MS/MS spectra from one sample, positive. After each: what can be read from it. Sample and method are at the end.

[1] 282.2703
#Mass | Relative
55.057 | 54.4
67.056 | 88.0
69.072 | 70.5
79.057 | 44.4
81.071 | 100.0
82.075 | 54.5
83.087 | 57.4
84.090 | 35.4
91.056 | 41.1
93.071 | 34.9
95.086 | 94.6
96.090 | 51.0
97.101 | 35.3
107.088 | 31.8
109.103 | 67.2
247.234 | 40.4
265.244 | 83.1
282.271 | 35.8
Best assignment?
Tentative composition C18H34NO+. What was isolated is the M+2 isotope of that ion. Retention time: 8.3 min.

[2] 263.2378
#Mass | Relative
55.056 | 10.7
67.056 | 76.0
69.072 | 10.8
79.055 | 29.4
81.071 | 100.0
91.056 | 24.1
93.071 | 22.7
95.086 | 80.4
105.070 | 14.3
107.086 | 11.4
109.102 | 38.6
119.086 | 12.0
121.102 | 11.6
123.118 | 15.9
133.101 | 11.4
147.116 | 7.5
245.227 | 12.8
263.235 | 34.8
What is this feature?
Ion formula C18H31O+; adduct and structure open. Likely class: Fatty Acyls. Retention time: 8.3 min.
Assigned peaks: 79.055 = C6H7+ (C12H24O lost); 81.071 = C6H9+ (C12H22O lost); 91.056 = C7H7+ (C11H24O lost); 93.071 = C7H9+ (C11H22O lost); 95.086 = C7H11+ (C11H20O lost); 105.070 = C8H9+ (C10H22O lost); 107.086 = C8H11+ (C10H20O lost); 109.102 = C8H13+ (C10H18O lost); 119.086 = C9H11+ (C9H20O lost); 121.102 = C9H13+ (C9H18O lost); 123.118 = C9H15+ (C9H16O lost); 133.101 = C10H13+ (C8H18O lost); 147.116 = C11H15+ (C7H16O lost); 245.227 = C18H29+ (H2O lost); 263.235 = C18H31O+ (precursor)

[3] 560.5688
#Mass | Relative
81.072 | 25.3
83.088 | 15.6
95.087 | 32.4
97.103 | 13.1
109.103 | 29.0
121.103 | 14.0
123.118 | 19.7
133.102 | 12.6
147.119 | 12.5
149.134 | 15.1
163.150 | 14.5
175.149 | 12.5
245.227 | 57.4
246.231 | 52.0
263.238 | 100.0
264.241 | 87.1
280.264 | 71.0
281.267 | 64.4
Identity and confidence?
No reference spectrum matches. No confident formula. Small ions: 163.150 C12H19+, 149.134 C11H17+, 133.102 C10H13+, 123.118 C9H15+, 121.103 C9H13+. Retention time: 8.3 min.

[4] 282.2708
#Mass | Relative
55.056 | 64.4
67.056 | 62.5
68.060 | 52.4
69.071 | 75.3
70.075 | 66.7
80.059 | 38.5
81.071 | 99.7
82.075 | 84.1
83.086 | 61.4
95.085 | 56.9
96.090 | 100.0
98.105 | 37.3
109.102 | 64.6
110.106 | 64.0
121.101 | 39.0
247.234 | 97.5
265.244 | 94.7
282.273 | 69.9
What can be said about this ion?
Tentative composition C18H34NO+. What was isolated is the M+2 isotope of that ion. Retention time: 8.3 min.

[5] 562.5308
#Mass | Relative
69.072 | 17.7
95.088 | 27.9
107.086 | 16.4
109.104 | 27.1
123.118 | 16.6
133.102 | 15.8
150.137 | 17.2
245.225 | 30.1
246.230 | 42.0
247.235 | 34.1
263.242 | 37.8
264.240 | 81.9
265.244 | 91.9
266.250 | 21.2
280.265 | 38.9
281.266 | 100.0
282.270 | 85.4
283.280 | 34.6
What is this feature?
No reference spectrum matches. No confident formula. Small ions: 133.102 C10H13+, 123.118 C9H15+, 107.086 C8H11+. Retention time: 8.3 min.

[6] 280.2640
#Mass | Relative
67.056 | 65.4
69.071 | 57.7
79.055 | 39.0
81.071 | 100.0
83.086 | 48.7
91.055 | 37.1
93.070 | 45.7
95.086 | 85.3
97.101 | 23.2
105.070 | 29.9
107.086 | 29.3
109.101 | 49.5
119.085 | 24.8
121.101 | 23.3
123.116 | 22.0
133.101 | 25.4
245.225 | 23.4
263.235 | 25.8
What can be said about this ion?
Ion formula C18H34NO+; adduct and structure open. Retention time: 8.3 min.
Assigned peaks: 79.055 = C6H7+; 81.071 = C6H9+ (C12H25NO lost); 83.086 = C6H11+ (C12H23NO lost); 91.055 = C7H7+ (C11H27NO lost); 93.070 = C7H9+ (C11H25NO lost); 95.086 = C7H11+ (C11H23NO lost); 97.101 = C7H13+ (C11H21NO lost); 105.070 = C8H9+ (C10H25NO lost); 107.086 = C8H11+ (C10H23NO lost); 109.101 = C8H13+ (C10H21NO lost); 119.085 = C9H11+ (C9H23NO lost); 121.101 = C9H13+ (C9H21NO lost); 123.116 = C9H15+ (C9H19NO lost); 133.101 = C10H13+ (C8H21NO lost)

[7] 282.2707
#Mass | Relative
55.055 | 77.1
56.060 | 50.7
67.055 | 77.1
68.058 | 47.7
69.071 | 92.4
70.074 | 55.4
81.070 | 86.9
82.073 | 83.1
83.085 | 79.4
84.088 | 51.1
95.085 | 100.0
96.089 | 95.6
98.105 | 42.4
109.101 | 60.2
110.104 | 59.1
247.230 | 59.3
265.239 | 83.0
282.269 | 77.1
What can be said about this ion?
Ion formula C18H34NO+; adduct and structure open. What was isolated is the M+2 isotope of that ion. Retention time: 8.4 min.

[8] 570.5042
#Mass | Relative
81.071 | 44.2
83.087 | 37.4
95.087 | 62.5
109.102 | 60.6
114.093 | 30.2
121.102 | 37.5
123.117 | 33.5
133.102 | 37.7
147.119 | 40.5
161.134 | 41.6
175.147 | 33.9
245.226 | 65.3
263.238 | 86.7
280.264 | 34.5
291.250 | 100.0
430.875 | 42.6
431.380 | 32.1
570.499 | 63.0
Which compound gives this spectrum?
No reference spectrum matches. No confident formula. Small ions: 133.102 C10H13+, 123.117 C9H15+, 121.102 C9H13+, 114.093 C6H12NO+, 109.102 C8H13+, 95.087 C7H11+, 81.071 C6H9+. Retention time: 8.4 min.

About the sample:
Source given for the study: unidentified soil organisms
Mass spectrometer: TripleTOF 5600
Material: soil
Method: positive mode, TripleTOF 5600
Dataset: Nitrogen deposition soil samples
Keywords: untargeted soil metabolomics
